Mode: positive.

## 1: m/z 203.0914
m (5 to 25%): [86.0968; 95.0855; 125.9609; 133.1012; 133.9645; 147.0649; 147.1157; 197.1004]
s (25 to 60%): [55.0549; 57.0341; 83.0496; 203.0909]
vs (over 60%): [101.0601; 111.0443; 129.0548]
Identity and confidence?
Precursor loses C6H10O4 to 57.0341. No formula scored well. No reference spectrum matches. tR 0.3 min.

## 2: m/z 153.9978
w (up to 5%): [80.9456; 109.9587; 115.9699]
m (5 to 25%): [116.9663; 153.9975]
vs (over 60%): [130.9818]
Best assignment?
Reads as inorganic or metal-containing ion. Confidence 0.80. tR 0.8 min.

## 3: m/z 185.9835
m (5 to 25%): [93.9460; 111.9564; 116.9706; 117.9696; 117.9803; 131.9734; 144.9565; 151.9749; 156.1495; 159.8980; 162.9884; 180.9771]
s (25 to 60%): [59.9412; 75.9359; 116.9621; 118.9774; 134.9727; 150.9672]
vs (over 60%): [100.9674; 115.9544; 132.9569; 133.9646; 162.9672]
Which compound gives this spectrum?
Reads as inorganic or metal-containing ion. Confidence 0.80. tR 0.3 min.

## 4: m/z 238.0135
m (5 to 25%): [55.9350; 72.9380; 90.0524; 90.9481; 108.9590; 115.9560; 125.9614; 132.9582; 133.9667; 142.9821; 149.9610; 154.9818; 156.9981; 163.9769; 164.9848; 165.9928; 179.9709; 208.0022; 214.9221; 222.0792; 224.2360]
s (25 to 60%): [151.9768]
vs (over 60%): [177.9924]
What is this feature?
Reads as inorganic or metal-containing ion. Confidence 0.80. tR 1.2 min.

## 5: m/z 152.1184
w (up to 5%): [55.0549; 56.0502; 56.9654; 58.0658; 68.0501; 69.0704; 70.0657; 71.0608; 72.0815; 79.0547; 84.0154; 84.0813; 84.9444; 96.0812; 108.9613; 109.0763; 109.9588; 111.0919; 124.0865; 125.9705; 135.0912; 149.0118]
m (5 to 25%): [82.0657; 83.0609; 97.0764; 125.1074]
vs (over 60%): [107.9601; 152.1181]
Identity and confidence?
Ion formula probably C8H14N3+. tR 0.2 min.

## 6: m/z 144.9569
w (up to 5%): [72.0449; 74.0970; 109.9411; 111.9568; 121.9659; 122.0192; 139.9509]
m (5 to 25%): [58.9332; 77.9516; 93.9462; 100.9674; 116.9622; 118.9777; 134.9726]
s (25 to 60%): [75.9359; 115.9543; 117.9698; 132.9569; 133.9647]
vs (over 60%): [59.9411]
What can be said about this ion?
Reads as inorganic or metal-containing ion. Confidence 0.80. tR 0.3 min.

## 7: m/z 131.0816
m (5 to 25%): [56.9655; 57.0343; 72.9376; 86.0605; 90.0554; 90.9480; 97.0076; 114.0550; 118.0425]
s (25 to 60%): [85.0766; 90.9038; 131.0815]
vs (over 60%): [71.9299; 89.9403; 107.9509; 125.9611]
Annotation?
Likely formula C5H10N2O2 ([M+H]+, ion C5H11N2O2+). Some main peaks are unassigned, so the spectrum may be mixed. tR 1.1 min.

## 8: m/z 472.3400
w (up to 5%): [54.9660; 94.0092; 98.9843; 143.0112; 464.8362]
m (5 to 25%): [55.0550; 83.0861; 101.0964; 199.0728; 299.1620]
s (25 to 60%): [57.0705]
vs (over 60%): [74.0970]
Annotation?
No formula scored well. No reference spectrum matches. tR 0.3 min.

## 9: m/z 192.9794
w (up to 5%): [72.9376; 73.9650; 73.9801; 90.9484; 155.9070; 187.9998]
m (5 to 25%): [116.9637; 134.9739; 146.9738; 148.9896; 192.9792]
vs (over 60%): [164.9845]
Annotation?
Reads as inorganic or metal-containing ion. Confidence 0.80. tR 2.1 min.

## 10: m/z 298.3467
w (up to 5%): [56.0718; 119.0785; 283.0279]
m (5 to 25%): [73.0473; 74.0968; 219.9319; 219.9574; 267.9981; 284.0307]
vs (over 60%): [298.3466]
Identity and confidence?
Ion formula probably C20H44N+. tR 0.3 min.

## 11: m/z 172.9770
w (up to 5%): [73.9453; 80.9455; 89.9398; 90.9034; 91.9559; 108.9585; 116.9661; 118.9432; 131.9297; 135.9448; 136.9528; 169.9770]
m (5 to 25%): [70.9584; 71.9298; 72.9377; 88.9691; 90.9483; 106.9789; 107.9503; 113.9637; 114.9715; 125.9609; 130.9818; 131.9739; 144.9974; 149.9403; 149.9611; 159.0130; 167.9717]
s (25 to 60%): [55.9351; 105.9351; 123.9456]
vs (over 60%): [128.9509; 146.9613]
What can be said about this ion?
Reads as inorganic or metal-containing ion. Confidence 0.80. tR 0.4 min.

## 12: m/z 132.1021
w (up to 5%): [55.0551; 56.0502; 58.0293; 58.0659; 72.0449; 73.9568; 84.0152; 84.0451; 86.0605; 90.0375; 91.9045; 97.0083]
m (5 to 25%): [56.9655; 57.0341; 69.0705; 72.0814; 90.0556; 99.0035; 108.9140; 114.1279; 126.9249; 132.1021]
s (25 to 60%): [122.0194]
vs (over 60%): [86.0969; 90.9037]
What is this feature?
Likely formula C6H13NO2 ([M+H]+, ion C6H14NO2+). Some main peaks are unassigned, so the spectrum may be mixed. tR 0.3 min.

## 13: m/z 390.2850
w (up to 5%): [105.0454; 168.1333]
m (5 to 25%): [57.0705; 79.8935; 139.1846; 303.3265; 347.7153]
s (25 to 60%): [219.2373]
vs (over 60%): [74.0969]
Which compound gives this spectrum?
Candidate ion formulas, none certain: C20H40NO6+, score 0.15. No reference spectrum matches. tR 0.3 min.

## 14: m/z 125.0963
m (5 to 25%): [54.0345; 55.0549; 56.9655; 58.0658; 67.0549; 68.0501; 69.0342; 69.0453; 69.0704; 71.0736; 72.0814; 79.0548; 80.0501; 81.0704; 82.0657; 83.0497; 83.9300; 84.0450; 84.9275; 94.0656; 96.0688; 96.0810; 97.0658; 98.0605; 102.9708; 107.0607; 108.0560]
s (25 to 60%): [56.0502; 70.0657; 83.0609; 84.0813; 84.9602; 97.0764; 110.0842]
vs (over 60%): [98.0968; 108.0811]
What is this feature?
Precursor loses C2H6O to 79.0548. No formula scored well. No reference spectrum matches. tR 0.2 min.

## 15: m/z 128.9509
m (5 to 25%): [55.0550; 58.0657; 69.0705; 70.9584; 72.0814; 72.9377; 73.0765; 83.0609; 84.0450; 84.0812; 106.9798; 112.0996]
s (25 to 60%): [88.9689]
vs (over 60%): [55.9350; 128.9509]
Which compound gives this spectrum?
Reads as inorganic or metal-containing ion. Confidence 0.80. tR 0.4 min.

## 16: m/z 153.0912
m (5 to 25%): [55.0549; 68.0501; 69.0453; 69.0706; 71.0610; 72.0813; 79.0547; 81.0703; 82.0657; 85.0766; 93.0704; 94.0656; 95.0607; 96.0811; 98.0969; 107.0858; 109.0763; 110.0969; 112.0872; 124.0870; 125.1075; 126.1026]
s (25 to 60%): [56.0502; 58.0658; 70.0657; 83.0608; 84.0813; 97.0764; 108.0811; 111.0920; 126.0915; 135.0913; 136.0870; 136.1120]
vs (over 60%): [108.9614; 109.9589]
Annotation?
Precursor loses CH2O2 to 107.0858, C2H4O2 to 93.0704. No formula scored well. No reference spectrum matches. tR 0.2 min.

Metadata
MS platform: Q Exactive HF
Sample metadata: run type: blank
Data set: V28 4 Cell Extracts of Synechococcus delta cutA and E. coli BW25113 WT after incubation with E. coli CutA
Keywords: Pulldown, CutA
Repository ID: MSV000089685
